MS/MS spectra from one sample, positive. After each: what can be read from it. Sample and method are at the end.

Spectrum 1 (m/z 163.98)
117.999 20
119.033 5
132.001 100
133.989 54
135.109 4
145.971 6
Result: Reads as iron adduct ion (FeC6H6NO+). This scan alone may not settle the call. Eluted at 1.3 min.

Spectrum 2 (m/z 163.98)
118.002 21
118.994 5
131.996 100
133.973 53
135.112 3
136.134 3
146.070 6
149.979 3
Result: Reads as inorganic or metal-containing ion. This scan alone may not settle the call. Eluted at 1.3 min.

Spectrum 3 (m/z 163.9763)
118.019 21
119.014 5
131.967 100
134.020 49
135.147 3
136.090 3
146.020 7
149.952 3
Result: Reads as inorganic or metal-containing ion. This scan alone may not settle the call. Eluted at 1.3 min.

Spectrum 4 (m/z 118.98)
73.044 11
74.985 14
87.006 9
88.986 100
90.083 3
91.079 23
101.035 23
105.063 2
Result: Reads as inorganic or metal-containing ion. This scan alone may not settle the call. Eluted at 1.3 min.

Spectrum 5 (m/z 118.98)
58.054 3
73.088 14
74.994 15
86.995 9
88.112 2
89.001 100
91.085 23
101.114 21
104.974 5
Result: Reads as inorganic or metal-containing ion. This scan alone may not settle the call. Eluted at 1.3 min.

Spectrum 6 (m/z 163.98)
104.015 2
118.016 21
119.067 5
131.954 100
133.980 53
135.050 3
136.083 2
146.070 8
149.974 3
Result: Reads as iron adduct ion (FeC6H6NO+). This scan alone may not settle the call. Eluted at 1.4 min.

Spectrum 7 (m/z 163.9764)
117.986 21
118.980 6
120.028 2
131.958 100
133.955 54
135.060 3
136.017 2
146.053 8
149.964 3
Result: Reads as inorganic or metal-containing ion. Eluted at 1.4 min.

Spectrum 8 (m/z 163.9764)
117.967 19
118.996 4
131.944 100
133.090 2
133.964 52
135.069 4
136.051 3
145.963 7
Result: Reads as inorganic or metal-containing ion. Eluted at 1.3 min.

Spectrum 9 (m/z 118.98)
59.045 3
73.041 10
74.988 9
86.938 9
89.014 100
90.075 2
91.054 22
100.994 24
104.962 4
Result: Reads as inorganic or metal-containing ion. This scan alone may not settle the call. Eluted at 1.3 min.

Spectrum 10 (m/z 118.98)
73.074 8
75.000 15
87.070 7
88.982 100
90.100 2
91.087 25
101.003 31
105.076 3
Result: Reads as inorganic or metal-containing ion. This scan alone may not settle the call. Eluted at 1.3 min.

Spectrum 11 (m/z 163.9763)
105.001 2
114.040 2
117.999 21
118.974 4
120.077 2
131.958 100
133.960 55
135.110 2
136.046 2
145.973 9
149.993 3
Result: Reads as inorganic or metal-containing ion. This scan alone may not settle the call. Eluted at 1.4 min.

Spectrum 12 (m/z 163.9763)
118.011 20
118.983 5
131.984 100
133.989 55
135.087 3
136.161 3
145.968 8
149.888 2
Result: Reads as inorganic or metal-containing ion. This scan alone may not settle the call. Eluted at 1.4 min.

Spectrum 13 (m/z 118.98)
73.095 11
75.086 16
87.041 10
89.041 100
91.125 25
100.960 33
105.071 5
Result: Reads as inorganic or metal-containing ion. This scan alone may not settle the call. Eluted at 1.3 min.

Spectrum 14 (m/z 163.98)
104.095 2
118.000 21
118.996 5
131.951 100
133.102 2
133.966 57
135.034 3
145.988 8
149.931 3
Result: Reads as iron adduct ion (FeC6H6NO+). This scan alone may not settle the call. Eluted at 1.3 min.

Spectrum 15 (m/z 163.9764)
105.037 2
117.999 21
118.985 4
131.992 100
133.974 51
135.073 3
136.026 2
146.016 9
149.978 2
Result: Reads as inorganic or metal-containing ion. This scan alone may not settle the call. Eluted at 1.4 min.

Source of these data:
Instrument: LTQ Orbitrap Velos (Thermo Scientific)
This injection: run type: pooled QC
Data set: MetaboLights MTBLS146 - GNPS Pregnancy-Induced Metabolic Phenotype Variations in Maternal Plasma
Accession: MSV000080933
